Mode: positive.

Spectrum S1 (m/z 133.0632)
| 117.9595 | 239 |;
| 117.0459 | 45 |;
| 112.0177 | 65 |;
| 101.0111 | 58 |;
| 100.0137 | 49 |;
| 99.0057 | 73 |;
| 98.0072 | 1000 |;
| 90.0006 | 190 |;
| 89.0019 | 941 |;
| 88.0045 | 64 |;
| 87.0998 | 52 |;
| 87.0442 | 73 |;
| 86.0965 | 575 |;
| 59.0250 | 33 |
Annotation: Unknown. Retention 9.8 min.

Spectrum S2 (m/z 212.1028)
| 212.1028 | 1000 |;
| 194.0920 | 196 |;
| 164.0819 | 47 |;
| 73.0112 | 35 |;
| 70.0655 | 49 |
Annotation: Mass differences fit H2O to 194.0920. Fragments: 194.0920 C9H12N3O2+, 164.0819 C8H10N3O+, 70.0655 C4H8N+. C9H14N3O3+; most likely C9H13N3O3 as [M+H]+. No structure assigned. Estimated probability 0.89. Retention 10.5 min.

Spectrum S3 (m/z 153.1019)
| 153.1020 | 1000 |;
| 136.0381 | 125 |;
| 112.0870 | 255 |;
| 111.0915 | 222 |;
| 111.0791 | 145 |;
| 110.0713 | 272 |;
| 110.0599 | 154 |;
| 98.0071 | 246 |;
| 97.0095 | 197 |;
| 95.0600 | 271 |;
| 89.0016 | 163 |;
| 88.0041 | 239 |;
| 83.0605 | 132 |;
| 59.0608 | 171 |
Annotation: Mass differences fit C2H2O to 111.0915. Best ion formula, uncertain: C8H13N2O+. This scan alone may not settle the call. Retention 10.4 min.

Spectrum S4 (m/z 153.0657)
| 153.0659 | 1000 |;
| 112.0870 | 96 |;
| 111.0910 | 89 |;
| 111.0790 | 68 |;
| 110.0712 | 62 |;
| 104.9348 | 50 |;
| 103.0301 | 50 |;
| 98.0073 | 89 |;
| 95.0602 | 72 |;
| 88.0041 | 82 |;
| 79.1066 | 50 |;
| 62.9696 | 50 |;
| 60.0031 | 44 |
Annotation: Best ion formula, uncertain: C7H9N2O2+. Retention 10.4 min.

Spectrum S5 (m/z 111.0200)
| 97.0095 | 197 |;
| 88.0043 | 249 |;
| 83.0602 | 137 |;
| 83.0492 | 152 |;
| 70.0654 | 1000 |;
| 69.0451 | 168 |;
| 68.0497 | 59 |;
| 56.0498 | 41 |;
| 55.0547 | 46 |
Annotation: Unassigned. Retention 10.4 min.

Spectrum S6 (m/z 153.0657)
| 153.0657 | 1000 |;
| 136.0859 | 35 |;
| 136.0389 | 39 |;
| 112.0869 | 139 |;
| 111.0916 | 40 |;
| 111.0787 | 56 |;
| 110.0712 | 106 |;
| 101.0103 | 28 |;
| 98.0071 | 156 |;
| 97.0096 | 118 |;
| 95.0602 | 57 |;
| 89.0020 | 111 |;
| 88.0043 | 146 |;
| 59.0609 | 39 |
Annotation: Mass differences fit NH3 to 136.0389. Fragments: 136.0389 C7H6NO2+, 95.0602 C5H7N2+. C7H9N2O2+; most likely C7H8N2O2 as [M+H]+. No structure assigned. Retention 9.9 min.

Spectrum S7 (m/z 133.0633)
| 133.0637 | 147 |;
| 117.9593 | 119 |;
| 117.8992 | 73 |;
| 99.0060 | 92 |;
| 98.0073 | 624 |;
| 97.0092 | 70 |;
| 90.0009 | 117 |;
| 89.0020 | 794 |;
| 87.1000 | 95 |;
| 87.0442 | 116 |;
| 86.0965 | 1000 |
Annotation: Small ions: 86.0965 C5H12N+. Possible markers: 86.0965 (leucine or isoleucine immonium). Retention 10.3 min.

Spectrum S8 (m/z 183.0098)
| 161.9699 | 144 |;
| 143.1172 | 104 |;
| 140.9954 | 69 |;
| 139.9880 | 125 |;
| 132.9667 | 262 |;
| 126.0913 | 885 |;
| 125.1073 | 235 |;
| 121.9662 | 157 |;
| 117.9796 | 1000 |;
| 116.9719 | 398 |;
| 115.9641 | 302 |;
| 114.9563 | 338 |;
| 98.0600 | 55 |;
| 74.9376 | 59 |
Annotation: Reads as inorganic or metal-containing ion. Estimated probability 0.80. Retention 10.1 min.

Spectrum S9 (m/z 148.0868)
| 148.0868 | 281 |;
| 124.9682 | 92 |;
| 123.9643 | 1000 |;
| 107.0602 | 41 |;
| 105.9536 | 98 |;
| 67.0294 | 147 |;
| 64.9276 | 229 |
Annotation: Assigned ions: 107.0602 C6H7N2+, 67.0294 C3H3N2+. Best ion formula, uncertain: C8H10N3+. Much of the strong signal is not assigned to this ion. Retention 9.8 min.

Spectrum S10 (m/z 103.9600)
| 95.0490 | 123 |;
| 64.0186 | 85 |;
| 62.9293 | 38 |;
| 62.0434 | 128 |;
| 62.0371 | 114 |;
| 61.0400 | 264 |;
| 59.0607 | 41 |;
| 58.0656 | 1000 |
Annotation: No confident match or formula. Retention 9.8 min.

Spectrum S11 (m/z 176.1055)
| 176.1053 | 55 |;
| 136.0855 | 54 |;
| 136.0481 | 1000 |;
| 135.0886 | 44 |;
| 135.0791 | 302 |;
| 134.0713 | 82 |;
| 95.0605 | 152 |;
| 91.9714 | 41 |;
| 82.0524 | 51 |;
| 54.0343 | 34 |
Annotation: Small ions: 134.0713 C7H8N3+. Retention 10.5 min.

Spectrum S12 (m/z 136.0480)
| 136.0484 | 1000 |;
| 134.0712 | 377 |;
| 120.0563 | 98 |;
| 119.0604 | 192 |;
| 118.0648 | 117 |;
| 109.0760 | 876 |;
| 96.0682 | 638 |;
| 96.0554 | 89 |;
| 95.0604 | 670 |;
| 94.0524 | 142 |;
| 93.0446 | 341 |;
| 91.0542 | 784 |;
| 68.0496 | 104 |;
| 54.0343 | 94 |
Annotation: Small ions: 96.0554 C4H6N3+, 68.0496 C4H6N+, 54.0343 C3H4N+. Retention 10.3 min.

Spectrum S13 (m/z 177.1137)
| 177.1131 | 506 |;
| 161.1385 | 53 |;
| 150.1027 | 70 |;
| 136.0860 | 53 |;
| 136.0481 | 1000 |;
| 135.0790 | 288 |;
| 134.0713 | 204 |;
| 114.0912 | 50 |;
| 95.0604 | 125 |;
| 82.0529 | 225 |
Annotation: Best ion formula, uncertain: C9H13N4+. Retention 10.0 min.

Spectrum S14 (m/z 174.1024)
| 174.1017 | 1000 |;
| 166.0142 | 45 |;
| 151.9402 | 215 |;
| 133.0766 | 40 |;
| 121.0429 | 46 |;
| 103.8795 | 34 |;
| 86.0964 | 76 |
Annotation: Small ions: 133.0766 C8H9N2+, 86.0964 C5H12N+. Possible markers: 86.0964 (leucine or isoleucine immonium). Retention 9.5 min.

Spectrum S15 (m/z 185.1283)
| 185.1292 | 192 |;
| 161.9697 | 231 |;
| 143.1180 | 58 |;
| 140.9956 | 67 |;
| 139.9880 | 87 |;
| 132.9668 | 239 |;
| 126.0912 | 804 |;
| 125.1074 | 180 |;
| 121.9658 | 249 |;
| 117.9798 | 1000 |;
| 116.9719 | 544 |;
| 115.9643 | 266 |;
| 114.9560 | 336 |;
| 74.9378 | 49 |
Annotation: Mass differences fit C2H4O2 to 125.1074. Main product ions: 143.1180 C7H15N2O+, 126.0912 C7H12NO+, 125.1074 C7H13N2+. Ion formula C9H17N2O2+; adduct and structure open. Much of the strong signal is not assigned to this ion. Retention 9.9 min.

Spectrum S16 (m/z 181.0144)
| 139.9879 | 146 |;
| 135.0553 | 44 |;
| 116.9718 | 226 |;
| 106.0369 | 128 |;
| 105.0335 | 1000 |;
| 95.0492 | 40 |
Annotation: Reads as inorganic or metal-containing ion. Estimated probability 0.80. Retention 9.9 min.

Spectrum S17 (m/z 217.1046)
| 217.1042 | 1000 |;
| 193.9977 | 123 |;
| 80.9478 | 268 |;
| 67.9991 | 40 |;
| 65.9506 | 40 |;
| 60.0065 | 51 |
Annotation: Reads as inorganic or metal-containing ion. This scan alone may not settle the call. Estimated probability 0.78. Retention 9.7 min.

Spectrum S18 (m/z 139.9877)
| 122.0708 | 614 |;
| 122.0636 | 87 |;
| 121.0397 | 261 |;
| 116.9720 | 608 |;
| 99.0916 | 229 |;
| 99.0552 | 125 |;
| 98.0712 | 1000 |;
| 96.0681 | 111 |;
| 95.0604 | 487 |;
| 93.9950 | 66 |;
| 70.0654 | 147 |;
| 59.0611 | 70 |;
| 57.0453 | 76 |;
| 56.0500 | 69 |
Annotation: Unassigned. Retention 10.3 min.

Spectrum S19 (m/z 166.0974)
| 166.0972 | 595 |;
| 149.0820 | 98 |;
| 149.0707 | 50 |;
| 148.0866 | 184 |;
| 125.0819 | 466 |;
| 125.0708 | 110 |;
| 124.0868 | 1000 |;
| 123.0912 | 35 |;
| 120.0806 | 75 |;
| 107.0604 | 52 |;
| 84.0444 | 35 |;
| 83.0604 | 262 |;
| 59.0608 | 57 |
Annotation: Mass differences fit H2O to 148.0866, C2H2O to 124.0868. Main product ions: 148.0866 C8H10N3+, 124.0868 C6H10N3+, 83.0604 C4H7N2+. C8H12N3O+; most likely C8H11N3O as [M+H]+. No structure assigned. Estimated probability 0.88. Retention 9.5 min.
Possible structures for C8H11N3O [M+H]+ (probability): 0.09 N-(2,5-dimethylpyrimidin-4-yl)acetamide, CC(=O)Nc1nc(C)ncc1C (in silico); 0.04 CC(=O)Nc1cnc(C)nc1C (in silico); 0.04 CC(=O)Nc1nc(C)cnc1C (in silico); 0.83 other

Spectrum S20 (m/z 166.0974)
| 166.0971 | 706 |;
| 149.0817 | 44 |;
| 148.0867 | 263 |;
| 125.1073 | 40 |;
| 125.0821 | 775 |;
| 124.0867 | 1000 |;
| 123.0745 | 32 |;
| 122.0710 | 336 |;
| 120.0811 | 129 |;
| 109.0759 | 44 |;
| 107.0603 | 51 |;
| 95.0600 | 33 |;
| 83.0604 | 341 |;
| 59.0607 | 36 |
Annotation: Mass differences fit H2O to 148.0867, C2H2O to 124.0867. Peaks explained: 148.0867 C8H10N3+, 124.0867 C6H10N3+, 122.0710 C6H8N3+, 83.0604 C4H7N2+. C8H12N3O+; most likely C8H11N3O as [M+H]+. No structure assigned. Estimated probability 0.87. Retention 10.5 min.
Possible structures for C8H11N3O [M+H]+ (probability): 0.05 N-[(2-methylpyrimidin-4-yl)methyl]acetamide, CC(=O)NCc1ccnc(C)n1; 0.05 CC(=O)Cc1cnc(C)nc1N (in silico); 0.03 Cc1ncc(CCC=O)c(N)n1 (in silico); 0.87 other

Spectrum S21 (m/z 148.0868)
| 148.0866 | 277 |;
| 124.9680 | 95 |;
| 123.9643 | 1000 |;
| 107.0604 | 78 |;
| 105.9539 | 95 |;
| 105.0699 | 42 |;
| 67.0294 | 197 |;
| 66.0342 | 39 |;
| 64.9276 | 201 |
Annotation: Fragment formulas: 107.0604 C6H7N2+, 67.0294 C3H3N2+. Best ion formula, uncertain: C8H10N3+. Much of the strong signal is not assigned to this ion. Retention 10.3 min.

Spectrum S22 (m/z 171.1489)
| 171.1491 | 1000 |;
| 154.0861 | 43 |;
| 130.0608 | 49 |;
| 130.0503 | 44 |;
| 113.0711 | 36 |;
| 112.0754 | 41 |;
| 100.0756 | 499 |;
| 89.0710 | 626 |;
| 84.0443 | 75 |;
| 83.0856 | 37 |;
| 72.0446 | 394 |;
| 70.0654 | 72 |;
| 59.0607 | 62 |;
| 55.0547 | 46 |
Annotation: Main product ions: 100.0756 C5H10NO+, 89.0710 C3H9N2O+. [M+H]+ of C9H18N2O; a weak lead is 3-Cyclohexyl-1,1-dimethylurea, CN(C)C(=O)NC1CCCCC1 or something close to it. Estimated probability 0.56. Retention 9.5 min.
Possible structures for C9H18N2O [M+H]+ (probability): 0.44 3-Cyclohexyl-1,1-dimethylurea, CN(C)C(=O)NC1CCCCC1; 0.56 other

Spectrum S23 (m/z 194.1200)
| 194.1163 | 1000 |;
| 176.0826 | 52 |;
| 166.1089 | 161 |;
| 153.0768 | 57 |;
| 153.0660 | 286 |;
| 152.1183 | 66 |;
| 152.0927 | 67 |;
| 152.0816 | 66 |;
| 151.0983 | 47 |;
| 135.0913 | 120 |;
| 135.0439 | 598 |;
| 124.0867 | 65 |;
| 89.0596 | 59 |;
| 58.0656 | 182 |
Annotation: Assigned ions: 135.0439 C8H7O2+, 58.0656 C3H8N+. C11H16NO2+; most likely C11H15NO2 as [M+H]+. No structure assigned. Retention 9.5 min.

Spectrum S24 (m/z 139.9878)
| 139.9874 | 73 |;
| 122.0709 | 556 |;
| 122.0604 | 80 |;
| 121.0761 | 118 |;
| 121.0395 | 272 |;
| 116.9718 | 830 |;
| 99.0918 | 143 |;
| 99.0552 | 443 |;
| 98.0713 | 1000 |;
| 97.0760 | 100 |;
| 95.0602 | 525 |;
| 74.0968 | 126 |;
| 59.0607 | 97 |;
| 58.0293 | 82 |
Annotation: Unassigned. Retention 9.7 min.

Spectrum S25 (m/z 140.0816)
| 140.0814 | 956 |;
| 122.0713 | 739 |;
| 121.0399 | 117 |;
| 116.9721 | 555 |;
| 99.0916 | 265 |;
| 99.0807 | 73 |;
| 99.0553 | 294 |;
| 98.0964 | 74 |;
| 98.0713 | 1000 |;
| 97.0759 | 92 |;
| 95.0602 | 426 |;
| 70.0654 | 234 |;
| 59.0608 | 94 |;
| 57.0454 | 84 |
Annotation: Mass differences fit H2O to 122.0713, C2H2O to 98.0713, CH3NO to 95.0602. Fragment formulas: 122.0713 C6H8N3+, 98.0713 C4H8N3+, 95.0602 C5H7N2+. C6H10N3O+; most likely C6H9N3O as [M+H]+. No structure assigned. Estimated probability 0.81. Retention 10.5 min.

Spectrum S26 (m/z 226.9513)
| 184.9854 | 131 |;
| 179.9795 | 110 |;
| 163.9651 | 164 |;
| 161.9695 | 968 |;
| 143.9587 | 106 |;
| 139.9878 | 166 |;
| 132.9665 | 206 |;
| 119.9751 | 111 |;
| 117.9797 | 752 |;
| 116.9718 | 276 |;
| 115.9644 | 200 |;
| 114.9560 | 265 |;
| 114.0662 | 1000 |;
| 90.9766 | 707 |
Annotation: Reads as inorganic or metal-containing ion. Estimated probability 0.80. Retention 9.6 min.

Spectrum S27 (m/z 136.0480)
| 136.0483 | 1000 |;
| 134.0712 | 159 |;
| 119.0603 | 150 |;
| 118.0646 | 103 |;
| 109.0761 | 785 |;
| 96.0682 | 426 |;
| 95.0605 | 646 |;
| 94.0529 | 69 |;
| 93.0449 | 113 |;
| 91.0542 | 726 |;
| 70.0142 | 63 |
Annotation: No confident match or formula. Retention 9.8 min.

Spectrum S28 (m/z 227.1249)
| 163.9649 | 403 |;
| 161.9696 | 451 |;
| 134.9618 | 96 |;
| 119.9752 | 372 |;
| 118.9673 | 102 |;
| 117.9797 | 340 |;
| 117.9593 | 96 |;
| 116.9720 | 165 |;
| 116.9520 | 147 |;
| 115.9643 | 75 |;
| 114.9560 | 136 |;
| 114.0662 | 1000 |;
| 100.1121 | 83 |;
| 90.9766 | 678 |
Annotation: Reads as inorganic or metal-containing ion. Estimated probability 0.80. Retention 9.6 min.

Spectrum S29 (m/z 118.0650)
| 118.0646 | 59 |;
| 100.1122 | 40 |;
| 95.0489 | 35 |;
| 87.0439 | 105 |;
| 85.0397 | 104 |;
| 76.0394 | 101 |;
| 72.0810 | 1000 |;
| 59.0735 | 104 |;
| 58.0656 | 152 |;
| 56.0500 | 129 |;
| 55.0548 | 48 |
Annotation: Ion formula C8H8N+; adduct and structure open. This scan alone may not settle the call. Retention 9.8 min.

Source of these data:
Source: Homo sapiens
Mass spectrometer: Q Exactive
Preparation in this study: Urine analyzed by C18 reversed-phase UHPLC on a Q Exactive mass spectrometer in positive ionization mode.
Sample: material: urine; clinical group: type 1 diabetes; method: C18 RP-UHPLC positive mode, Q Exactive
Data set: SEED Grants - - Urine
Repository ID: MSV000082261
